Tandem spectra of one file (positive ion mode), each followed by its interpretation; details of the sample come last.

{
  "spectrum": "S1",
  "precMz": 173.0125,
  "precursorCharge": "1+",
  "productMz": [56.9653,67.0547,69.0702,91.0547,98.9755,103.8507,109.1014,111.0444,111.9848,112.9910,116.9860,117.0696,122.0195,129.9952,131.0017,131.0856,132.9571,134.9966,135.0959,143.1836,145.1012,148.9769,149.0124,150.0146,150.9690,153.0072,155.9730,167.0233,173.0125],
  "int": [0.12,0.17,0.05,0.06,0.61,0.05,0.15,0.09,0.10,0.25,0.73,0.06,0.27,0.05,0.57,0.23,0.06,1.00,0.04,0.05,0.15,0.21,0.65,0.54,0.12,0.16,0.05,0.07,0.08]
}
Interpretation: Neutral losses: HF to 153.0072, C2H2O to 131.0017, C2H4O2 to 112.9910. Low-mass fragments fit 111.0444 C6H7O2+. Formula: undetermined. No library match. It comes off at 176 s.

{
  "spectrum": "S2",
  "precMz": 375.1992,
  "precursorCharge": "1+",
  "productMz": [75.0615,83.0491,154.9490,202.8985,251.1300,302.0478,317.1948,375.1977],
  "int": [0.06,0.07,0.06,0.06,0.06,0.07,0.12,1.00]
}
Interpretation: Best ion formula, uncertain: C16H32NaO8+. It comes off at 199 s.

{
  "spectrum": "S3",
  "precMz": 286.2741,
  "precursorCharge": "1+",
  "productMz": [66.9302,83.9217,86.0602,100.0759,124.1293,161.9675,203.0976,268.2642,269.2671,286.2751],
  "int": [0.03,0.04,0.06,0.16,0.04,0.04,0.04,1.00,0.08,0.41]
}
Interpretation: Neutral losses: H2O to 268.2642. C17H36NO2+; most likely C17H35NO2 as [M+H]+. No structure assigned. It comes off at 330 s.

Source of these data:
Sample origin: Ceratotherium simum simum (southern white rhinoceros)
MS platform: Q Exactive
Extract: methanol-water (1:1)
Health: healthy
Method: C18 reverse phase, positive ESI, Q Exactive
Setting: zoo
Latitude and longitude as deposited: 32.88 N, 117.23 W
Sex: female
Material: feces
Study: SD Zoo - Rhino fecal samples 2019
